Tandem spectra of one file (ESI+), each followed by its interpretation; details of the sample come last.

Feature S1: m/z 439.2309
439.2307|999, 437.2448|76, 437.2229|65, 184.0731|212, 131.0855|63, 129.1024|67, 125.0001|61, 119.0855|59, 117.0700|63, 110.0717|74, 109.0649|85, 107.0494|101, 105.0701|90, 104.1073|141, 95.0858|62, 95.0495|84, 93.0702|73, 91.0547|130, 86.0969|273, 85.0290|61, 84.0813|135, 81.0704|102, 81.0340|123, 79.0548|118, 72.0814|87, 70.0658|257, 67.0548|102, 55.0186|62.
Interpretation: Small ions: 131.0855 C10H11+, 129.1024 C6H13N2O+, 119.0855 C9H11+, 117.0700 C9H9+, 110.0717 C5H8N3+, 109.0649 C7H9O+, 107.0494 C7H7O+, 105.0701 C8H9+, 104.1073 C5H14NO+, 95.0858 C7H11+, 95.0495 C6H7O+, 93.0702 C7H9+, 91.0547 C7H7+, 86.0969 C5H12N+, 85.0290 C4H5O2+, 84.0813 C5H10N+, 81.0704 C6H9+, 81.0340 C5H5O+, 79.0548 C6H7+, 72.0814 C4H10N+, 70.0658 C4H8N+, 67.0548 C5H7+, 55.0186 C3H3O+. Often a marker: 110.0717 (histidine immonium), 104.1073 (choline), 91.0547 (benzyl or tropylium); isomers are possible. Retention 149 s.

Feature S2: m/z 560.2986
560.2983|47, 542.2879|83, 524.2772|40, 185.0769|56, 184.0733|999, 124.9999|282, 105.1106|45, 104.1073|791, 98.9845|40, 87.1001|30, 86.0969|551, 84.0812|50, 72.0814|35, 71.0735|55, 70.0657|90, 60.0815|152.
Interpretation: Candidate ion formulas, none certain: C27H47NO9P+ 0.77. Top candidate: [M+H]+ of C27H46NO9P. If C27H47NO9P+: assigned ions: 542.2879 C27H45NO8P+, 524.2772 C27H43NO7P+, 184.0733 C5H15NO4P+, 124.9999 C2H6O4P+, 104.1073 C5H14NO+, 98.9845 H4O4P+, 86.0969 C5H12N+, 84.0812 C5H10N+, 70.0657 C4H8N+, 60.0815 C3H10N+. Retention 149 s.

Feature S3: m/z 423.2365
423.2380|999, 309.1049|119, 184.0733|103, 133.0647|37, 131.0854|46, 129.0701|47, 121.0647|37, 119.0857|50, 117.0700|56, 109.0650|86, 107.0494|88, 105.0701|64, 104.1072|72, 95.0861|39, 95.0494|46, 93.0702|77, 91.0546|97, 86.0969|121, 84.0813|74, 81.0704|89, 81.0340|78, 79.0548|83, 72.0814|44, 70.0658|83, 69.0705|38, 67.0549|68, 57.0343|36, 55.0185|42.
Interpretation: Small ions: 131.0854 C10H11+, 129.0701 C10H9+, 119.0857 C9H11+, 117.0700 C9H9+, 109.0650 C7H9O+, 107.0494 C7H7O+, 105.0701 C8H9+, 104.1072 C5H14NO+, 95.0861 C7H11+, 95.0494 C6H7O+, 93.0702 C7H9+, 91.0546 C7H7+, 86.0969 C5H12N+, 84.0813 C5H10N+, 81.0704 C6H9+, 81.0340 C5H5O+, 79.0548 C6H7+, 72.0814 C4H10N+, 70.0658 C4H8N+, 69.0705 C5H9+, 67.0549 C5H7+, 57.0343 C3H5O+, 55.0185 C3H3O+. Often a marker: 104.1072 (choline), 91.0546 (benzyl or tropylium), 84.0813 (lysine or pipecolate immonium); isomers are possible. Retention 149 s.

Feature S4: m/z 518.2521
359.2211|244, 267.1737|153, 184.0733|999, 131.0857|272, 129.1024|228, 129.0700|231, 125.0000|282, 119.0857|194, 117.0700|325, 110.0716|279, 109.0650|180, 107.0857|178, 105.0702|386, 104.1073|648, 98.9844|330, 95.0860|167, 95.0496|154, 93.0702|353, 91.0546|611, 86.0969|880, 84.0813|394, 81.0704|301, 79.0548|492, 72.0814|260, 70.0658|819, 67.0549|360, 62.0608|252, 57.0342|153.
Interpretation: Candidate ion formulas, none certain: C24H41NO9P+ 0.10. Small ions: 131.0857 C10H11+, 129.1024 C6H13N2O+, 129.0700 C10H9+, 119.0857 C9H11+, 117.0700 C9H9+, 110.0716 C5H8N3+, 109.0650 C7H9O+, 107.0857 C8H11+, 105.0702 C8H9+, 104.1073 C5H14NO+, 95.0860 C7H11+, 95.0496 C6H7O+, 93.0702 C7H9+, 91.0546 C7H7+, 86.0969 C5H12N+, 84.0813 C5H10N+, 81.0704 C6H9+, 79.0548 C6H7+, 72.0814 C4H10N+, 70.0658 C4H8N+, 67.0549 C5H7+, 62.0608 C2H8NO+, 57.0342 C3H5O+. Often a marker: 110.0716 (histidine immonium), 104.1073 (choline), 91.0546 (benzyl or tropylium); isomers are possible. Retention 149 s.

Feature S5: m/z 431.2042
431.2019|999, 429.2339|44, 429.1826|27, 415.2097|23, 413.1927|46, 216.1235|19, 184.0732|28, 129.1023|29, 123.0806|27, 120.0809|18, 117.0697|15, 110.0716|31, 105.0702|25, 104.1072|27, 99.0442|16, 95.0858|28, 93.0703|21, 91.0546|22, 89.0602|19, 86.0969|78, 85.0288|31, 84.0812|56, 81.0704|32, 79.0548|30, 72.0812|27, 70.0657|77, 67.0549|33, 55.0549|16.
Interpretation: Small ions: 123.0806 C8H11O+, 120.0809 C8H10N+, 117.0697 C9H9+, 110.0716 C5H8N3+, 105.0702 C8H9+, 104.1072 C5H14NO+, 99.0442 C5H7O2+, 95.0858 C7H11+, 93.0703 C7H9+, 91.0546 C7H7+, 89.0602 C4H9O2+, 86.0969 C5H12N+, 85.0288 C4H5O2+, 84.0812 C5H10N+, 81.0704 C6H9+, 79.0548 C6H7+, 72.0812 C4H10N+, 70.0657 C4H8N+, 67.0549 C5H7+, 55.0549 C4H7+. Often a marker: 120.0809 (phenylalanine immonium), 110.0716 (histidine immonium), 104.1072 (choline); isomers are possible. Retention 150 s.

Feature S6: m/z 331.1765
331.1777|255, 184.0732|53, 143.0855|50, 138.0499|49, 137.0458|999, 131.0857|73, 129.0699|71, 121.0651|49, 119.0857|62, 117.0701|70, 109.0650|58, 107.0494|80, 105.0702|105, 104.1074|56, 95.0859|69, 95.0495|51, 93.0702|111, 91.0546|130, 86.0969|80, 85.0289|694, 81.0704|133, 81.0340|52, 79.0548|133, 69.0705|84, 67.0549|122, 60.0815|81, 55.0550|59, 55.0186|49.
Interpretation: Candidate ion formulas, none certain: C17H23N4O3+ 0.14. Small ions: 143.0855 C11H11+, 131.0857 C10H11+, 129.0699 C10H9+, 119.0857 C9H11+, 117.0701 C9H9+, 109.0650 C7H9O+, 107.0494 C7H7O+, 105.0702 C8H9+, 104.1074 C5H14NO+, 95.0859 C7H11+, 95.0495 C6H7O+, 93.0702 C7H9+, 91.0546 C7H7+, 86.0969 C5H12N+, 85.0289 C4H5O2+, 81.0704 C6H9+, 81.0340 C5H5O+, 79.0548 C6H7+, 69.0705 C5H9+, 67.0549 C5H7+, 60.0815 C3H10N+, 55.0550 C4H7+. Often a marker: 85.0289 (the acylcarnitine marker); isomers are possible. Retention 150 s.

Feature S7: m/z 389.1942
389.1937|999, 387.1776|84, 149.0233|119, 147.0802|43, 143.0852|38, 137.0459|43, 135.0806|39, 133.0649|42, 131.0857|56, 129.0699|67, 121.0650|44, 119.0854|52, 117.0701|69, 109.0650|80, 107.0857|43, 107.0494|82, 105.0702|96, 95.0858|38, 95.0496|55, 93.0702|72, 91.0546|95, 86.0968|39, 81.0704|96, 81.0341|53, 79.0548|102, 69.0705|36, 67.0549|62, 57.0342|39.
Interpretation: Small ions: 135.0806 C9H11O+, 131.0857 C10H11+, 129.0699 C10H9+, 121.0650 C8H9O+, 119.0854 C9H11+, 117.0701 C9H9+, 109.0650 C7H9O+, 107.0857 C8H11+, 107.0494 C7H7O+, 105.0702 C8H9+, 95.0858 C7H11+, 95.0496 C6H7O+, 93.0702 C7H9+, 91.0546 C7H7+, 86.0968 C5H12N+, 81.0704 C6H9+, 81.0341 C5H5O+, 79.0548 C6H7+, 69.0705 C5H9+, 67.0549 C5H7+, 57.0342 C3H5O+. Often a marker: 91.0546 (benzyl or tropylium), 86.0968 (leucine or isoleucine immonium); isomers are possible. Retention 150 s.

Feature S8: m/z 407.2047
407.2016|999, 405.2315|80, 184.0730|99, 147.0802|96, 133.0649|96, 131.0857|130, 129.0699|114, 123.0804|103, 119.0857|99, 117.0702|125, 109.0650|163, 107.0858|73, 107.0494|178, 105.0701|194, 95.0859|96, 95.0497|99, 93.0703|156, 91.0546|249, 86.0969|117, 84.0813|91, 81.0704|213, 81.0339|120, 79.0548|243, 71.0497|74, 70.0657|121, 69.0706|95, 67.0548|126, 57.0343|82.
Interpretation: Small ions: 131.0857 C10H11+, 129.0699 C10H9+, 119.0857 C9H11+, 117.0702 C9H9+, 109.0650 C7H9O+, 107.0858 C8H11+, 107.0494 C7H7O+, 105.0701 C8H9+, 95.0859 C7H11+, 95.0497 C6H7O+, 93.0703 C7H9+, 91.0546 C7H7+, 86.0969 C5H12N+, 84.0813 C5H10N+, 81.0704 C6H9+, 81.0339 C5H5O+, 79.0548 C6H7+, 71.0497 C4H7O+, 70.0657 C4H8N+, 69.0706 C5H9+, 67.0548 C5H7+, 57.0343 C3H5O+. Often a marker: 91.0546 (benzyl or tropylium), 84.0813 (lysine or pipecolate immonium), 70.0657 (proline immonium); isomers are possible. Retention 151 s.

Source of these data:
Sample origin: Mus musculus
Mass spectrometer: Q Exactive
Extract: methanol-water (1:1)
Method: C8 column, positive mode, Q Exactive
Material: heart slices
Latitude and longitude as deposited: 35.19 N, 97.44 W
Project: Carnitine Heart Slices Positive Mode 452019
